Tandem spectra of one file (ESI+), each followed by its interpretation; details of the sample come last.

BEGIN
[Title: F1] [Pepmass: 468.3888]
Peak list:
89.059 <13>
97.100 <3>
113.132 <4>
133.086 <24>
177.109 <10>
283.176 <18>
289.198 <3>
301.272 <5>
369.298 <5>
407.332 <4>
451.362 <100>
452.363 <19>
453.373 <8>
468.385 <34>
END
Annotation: [M+NH4]+ of C24H50O7; a weak lead is Hexaethylene glycol monododecyl ether, CCCCCCCCCCCCOCCOCCOCCOCCOCCOCCO or something close to it. Retention time: 6.8 min.
Ranked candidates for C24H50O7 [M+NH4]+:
Hexaethylene glycol monododecyl ether, CCCCCCCCCCCCOCCOCCOCCOCCOCCOCCO, p=0.68
something else, p=0.32
Peak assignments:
283.176 C12H27O7+ (C12H27N lost)
369.298 C22H41O4+ (C2H13NO3 lost)
451.362 C24H51O7+ (NH3 lost)
468.385 C24H54NO7+ (precursor)

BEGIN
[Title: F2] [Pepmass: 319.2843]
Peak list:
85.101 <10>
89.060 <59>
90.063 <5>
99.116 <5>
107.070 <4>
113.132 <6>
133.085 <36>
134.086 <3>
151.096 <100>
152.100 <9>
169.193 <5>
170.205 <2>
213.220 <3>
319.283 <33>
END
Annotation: Likely formula C18H38O4 ([M+H]+, ion C18H39O4+). Retention time: 6.8 min.
Ranked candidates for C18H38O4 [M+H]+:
Triethylene Glycol Monododecyl Ether, CCCCCCCCCCCCOCCOCCOCCO, p=0.30
something else, p=0.70
Peak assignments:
85.101 C6H13+
99.116 C7H15+
113.132 C8H17+
151.096 C6H15O4+ (C12H24 lost)
169.193 C12H25+ (C6H14O4 lost)
319.283 C18H39O4+ (precursor)

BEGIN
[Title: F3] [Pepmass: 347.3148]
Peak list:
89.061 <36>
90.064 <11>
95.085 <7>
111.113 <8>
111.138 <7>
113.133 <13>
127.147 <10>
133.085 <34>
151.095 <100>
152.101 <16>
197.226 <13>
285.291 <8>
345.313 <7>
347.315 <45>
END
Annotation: Ion formula probably C20H43O4+. This scan alone may not settle the call. Retention time: 6.8 min.

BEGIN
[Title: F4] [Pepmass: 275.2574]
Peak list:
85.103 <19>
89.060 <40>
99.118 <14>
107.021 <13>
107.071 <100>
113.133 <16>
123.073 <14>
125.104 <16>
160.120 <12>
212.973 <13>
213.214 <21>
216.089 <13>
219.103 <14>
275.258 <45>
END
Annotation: Likely formula C16H34O3 ([M+H]+, ion C16H35O3+). Retention time: 6.9 min.

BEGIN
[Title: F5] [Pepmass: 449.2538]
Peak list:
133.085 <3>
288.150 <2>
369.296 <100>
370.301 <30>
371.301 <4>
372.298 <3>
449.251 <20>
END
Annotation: [M+Na]+ of C20H42O7S; probably 2-[2-(2-tetradecoxyethoxy)ethoxy]ethyl hydrogen sulfate, CCCCCCCCCCCCCCOCCOCCOCCOS(=O)(=O)O or a near isomer. Retention time: 6.9 min.
Ranked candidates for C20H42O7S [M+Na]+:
2-[2-(2-tetradecoxyethoxy)ethoxy]ethyl hydrogen sulfate, CCCCCCCCCCCCCCOCCOCCOCCOS(=O)(=O)O, p=0.77
something else, p=0.23
Peak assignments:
369.296 C20H42NaO4+ (SO3 lost)
449.251 C20H42NaO7S+ (precursor)

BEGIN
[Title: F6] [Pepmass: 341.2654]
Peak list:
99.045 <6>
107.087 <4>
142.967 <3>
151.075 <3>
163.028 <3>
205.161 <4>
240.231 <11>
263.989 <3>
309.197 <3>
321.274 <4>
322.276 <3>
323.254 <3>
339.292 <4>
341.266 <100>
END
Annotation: Ion formula probably C18H38NaO4+. Another ion of the same compound would help confirm this. Retention time: 6.9 min.

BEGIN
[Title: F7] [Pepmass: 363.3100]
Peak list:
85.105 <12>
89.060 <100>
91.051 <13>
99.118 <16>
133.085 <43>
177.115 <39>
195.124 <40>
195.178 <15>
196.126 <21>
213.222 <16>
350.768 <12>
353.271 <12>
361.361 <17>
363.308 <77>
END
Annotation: [M+H]+ of C20H42O5; probably 3,6,9,12-Tetraoxatetracosan-1-ol, CCCCCCCCCCCCOCCOCCOCCOCCO or a near isomer. Retention time: 6.9 min.

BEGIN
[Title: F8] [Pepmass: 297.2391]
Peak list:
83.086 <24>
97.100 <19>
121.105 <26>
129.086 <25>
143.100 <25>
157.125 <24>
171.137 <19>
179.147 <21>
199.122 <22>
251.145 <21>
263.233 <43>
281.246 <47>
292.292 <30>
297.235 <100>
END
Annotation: By mass alone: 83.086 C6H11+. No formula scored well. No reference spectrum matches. Retention time: 6.9 min.

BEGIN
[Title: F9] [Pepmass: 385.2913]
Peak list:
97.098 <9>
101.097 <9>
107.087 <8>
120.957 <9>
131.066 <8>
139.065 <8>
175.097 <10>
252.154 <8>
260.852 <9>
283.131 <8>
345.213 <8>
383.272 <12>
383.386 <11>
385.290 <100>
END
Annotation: Ion formula probably C20H42NaO5+. Another ion of the same compound would help confirm this. Retention time: 6.9 min.

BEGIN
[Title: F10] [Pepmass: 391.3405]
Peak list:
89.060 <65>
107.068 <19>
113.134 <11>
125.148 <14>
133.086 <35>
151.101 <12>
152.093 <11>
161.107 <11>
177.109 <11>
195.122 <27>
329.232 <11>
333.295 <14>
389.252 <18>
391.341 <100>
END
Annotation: Ion formula probably C22H47O5+. Retention time: 6.9 min.

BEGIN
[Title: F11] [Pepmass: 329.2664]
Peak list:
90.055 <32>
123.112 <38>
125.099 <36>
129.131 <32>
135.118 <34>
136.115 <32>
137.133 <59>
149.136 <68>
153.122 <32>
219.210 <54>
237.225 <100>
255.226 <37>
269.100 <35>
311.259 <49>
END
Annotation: Ion formula C19H37O4+; adduct and structure open. Some main peaks are unassigned, so the spectrum may be mixed. Retention time: 6.9 min.

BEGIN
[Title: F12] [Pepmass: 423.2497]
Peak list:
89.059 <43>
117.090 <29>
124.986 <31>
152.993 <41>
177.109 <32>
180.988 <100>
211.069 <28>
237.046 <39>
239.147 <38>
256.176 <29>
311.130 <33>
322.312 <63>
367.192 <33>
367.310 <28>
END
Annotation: Ion formula probably C20H40O7P+. Some main peaks are unassigned, so the spectrum may be mixed. Retention time: 6.9 min.

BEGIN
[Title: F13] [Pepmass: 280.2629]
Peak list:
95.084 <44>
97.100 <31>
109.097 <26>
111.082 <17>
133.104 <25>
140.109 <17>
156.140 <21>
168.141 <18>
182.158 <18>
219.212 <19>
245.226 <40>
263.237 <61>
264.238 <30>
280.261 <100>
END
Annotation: Tentatively the lipid FA 18:2 amide (C18H33NO, [M+H]+). Retention time: 7.0 min.

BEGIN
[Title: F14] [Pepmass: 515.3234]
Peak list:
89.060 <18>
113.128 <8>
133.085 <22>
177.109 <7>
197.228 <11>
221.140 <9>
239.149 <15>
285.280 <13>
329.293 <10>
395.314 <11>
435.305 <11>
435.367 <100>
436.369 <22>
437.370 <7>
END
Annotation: Likely formula C24H50O9S ([M+H]+, ion C24H51O9S+). Retention time: 7.0 min.
Ranked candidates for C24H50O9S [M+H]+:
CCCCCCCCCCCCCCOCCOCCOCCOCCOCCOS(=O)(=O)O, p=0.45
CCCCCCCCCCOCCCOCCCOCCCOCCCOCCOS(=O)(=O)O, p=0.11
something else, p=0.44
Peak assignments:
89.060 C4H9O2+
133.085 C6H13O3+
239.149 C10H23O6+
435.367 C24H51O6+ (SO3 lost)

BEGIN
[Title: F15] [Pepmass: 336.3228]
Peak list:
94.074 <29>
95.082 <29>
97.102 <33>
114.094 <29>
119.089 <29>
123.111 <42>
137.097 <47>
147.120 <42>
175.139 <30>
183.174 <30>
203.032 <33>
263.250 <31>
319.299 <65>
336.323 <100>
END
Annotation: Ion formula probably C22H42NO+. This scan alone may not settle the call. Some main peaks are unassigned, so the spectrum may be mixed. Retention time: 7.0 min.

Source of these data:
Organism: Homo sapiens
Acquired on: maXis
Sample metadata: material: skin swab, thumb; method: C18 reverse phase, ESI positive, maXis Impact HD; clinical group: healthy; extract: ethanol-water (1:1)
Dataset: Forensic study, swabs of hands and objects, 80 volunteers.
